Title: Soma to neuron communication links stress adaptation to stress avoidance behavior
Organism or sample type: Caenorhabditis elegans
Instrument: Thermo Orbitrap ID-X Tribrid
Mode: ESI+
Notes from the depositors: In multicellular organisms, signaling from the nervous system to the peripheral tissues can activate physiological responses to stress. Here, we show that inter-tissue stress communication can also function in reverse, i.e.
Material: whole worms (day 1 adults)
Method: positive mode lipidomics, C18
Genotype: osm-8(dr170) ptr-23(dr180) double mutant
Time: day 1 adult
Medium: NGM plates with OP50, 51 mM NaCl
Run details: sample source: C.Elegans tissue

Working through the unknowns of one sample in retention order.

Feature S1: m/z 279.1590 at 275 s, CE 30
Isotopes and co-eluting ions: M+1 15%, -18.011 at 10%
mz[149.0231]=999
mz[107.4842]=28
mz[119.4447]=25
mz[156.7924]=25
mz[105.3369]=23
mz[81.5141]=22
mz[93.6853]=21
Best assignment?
Ion formula C16H23O4+; adduct and structure open. Likely class: Benzene and substituted derivatives. A better scan would help confirm this.
Fragment ions: 149.0231: C8H5O3+
Structure candidates for C16H22O4 [M+H]+, most likely first: Diisobutyl phthalate, CC(C)COC(=O)c1ccccc1C(=O)OCC(C)C: 23% | Dibutyl phthalate, CCCCOC(=O)c1ccccc1C(=O)OCCCC: 9% | Octyl hydrogen phthalate, CCCCCCCCOC(=O)c1ccccc1C(=O)O: 3% | not listed: 65%

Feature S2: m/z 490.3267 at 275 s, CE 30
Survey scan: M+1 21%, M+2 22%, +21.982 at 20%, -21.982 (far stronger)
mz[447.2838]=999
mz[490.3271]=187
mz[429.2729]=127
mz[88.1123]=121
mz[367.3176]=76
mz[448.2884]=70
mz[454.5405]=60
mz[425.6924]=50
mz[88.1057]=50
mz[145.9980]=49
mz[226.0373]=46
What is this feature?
Likely the lipid LPE O-18:0 (C23H50NO6P, [M+Na]+).
Fragment ions: 88.1123: C5H14N+ | 145.9980: C2H6NNaO3P+ | 367.3176: C21H44NaO3+ | 429.2729: C21H43NaO5P+ loss of C2H7NO | 447.2838: C21H45NaO6P+ loss of C2H5N | 490.3271: C23H50NNaO6P+ precursor

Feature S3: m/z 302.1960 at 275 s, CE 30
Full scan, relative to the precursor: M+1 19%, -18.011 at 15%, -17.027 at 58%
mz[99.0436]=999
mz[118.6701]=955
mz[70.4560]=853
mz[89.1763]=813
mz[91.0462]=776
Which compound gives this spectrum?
Best ion formula, uncertain: C15H28NO5+. A better scan would help confirm this. Much of the strong signal is not assigned to this ion.

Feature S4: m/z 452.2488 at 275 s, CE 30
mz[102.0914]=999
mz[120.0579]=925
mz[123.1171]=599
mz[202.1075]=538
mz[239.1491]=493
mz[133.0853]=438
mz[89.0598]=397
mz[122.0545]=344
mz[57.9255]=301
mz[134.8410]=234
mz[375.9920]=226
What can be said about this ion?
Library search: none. Formula: undetermined. By mass alone: 133.0853 C6H13O3+, 102.0914 C5H12NO+, 89.0598 C4H9O2+. Possible markers: 133.0853 (polyethylene glycol unit), 89.0598 (polyethylene glycol unit). The spectrum may be mixed.

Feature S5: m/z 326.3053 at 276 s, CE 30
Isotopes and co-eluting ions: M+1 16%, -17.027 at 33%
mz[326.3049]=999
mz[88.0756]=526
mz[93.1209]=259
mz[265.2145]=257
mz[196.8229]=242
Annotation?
Ion formula C20H40NO2+; adduct and structure open.

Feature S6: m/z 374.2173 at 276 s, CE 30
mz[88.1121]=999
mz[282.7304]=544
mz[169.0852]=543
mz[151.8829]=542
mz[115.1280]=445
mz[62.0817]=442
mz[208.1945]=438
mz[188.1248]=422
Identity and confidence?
Best ion formula, uncertain: C18H32NO7+. A better scan would help confirm this. Much of the strong signal is not assigned to this ion. The spectrum may be mixed.

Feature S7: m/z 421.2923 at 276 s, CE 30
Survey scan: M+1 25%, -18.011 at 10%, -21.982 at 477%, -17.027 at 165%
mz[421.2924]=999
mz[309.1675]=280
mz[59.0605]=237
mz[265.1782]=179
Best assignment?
Best ion formula, uncertain: C23H42NaO5+. This ion alone may not settle the call.

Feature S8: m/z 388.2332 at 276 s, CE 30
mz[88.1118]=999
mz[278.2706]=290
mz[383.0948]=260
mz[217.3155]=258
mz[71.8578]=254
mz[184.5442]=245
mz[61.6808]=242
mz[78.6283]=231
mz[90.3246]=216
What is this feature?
Best ion formula, uncertain: C19H34NO7+. This ion alone may not settle the call. Much of the strong signal is not assigned to this ion. The spectrum may be mixed.

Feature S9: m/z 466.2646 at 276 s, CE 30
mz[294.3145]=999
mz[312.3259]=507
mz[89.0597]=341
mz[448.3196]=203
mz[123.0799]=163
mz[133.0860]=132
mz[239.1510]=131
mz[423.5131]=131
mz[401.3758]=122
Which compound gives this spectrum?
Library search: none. Formula: undetermined. By mass alone: 133.0860 C6H13O3+, 123.0799 C8H11O+, 89.0597 C4H9O2+. Possible markers: 89.0597 (polyethylene glycol unit). The spectrum may be mixed.

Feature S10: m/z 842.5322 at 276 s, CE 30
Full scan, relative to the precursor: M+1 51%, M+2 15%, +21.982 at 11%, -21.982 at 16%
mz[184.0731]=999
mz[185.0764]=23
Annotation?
Best ion formula, uncertain: C46H78NNaO9P+. This ion alone may not settle the call.

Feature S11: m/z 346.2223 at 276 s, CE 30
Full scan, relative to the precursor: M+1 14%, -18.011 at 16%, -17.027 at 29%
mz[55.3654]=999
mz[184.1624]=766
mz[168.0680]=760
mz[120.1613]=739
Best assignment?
Best ion formula, uncertain: C17H32NO6+. A better scan would help confirm this. Much of the strong signal is not assigned to this ion.

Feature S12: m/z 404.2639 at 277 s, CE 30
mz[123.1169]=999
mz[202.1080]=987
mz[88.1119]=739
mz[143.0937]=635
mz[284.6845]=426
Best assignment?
Best ion formula, uncertain: C20H38NO7+. A better scan would help confirm this. The spectrum may be mixed.
Fragment ions: 88.1119: C5H14N+ | 123.1169: C9H15+

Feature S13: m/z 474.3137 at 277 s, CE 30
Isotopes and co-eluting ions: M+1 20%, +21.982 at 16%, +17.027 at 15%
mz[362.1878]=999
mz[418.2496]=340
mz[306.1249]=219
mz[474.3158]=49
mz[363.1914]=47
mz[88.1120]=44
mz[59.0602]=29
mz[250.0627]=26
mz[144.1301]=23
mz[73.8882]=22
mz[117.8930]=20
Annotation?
Best ion formula, uncertain: C28H45NO3P+. Likely class: Benzene and substituted derivatives.
Fragment ions: 88.1120: C5H14N+ | 306.1249: C16H21NO3P+ | 362.1878: C20H29NO3P+ | 418.2496: C24H37NO3P+ loss of C4H8 | 474.3158: C28H45NO3P+ precursor
Structure candidates for C28H44NO3P [M+H]+, most likely first: CC(C)(C)c1ccc(OP(N)(=O)Oc2ccc(C(C)(C)C)cc2C(C)(C)C)c(C(C)(C)C)c1 (in silico): 18% | not listed: 82%

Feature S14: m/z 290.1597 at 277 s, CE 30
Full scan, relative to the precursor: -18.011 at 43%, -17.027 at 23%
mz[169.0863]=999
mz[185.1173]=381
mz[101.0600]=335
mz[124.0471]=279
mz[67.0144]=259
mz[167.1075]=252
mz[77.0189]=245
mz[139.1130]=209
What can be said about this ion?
Likely formula C13H20O6 ([M+NH4]+, ion C13H24NO6+). A better scan would help confirm this.
Fragment ions: 101.0600: C5H9O2+ | 169.0863: C9H13O3+ | 185.1173: C10H17O3+
Structure candidates for C13H20O6 [M+NH4]+, most likely first: 6,8-dioxotridecanedioic acid, O=C(O)CCCCC(=O)CC(=O)CCCCC(=O)O: 4% | CCC1CC(=O)OC(C)CC(=O)OC(C)CC(=O)O1: 3% | CC(C)(CC(=O)CC(=O)CC(C)(C)C(=O)O)C(=O)O (in silico): 3% | not listed: 90%

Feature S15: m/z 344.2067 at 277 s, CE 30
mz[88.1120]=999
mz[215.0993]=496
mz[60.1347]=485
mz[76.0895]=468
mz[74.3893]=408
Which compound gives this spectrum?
Best ion formula, uncertain: C17H30NO6+. A better scan would help confirm this. Much of the strong signal is not assigned to this ion. The spectrum may be mixed.
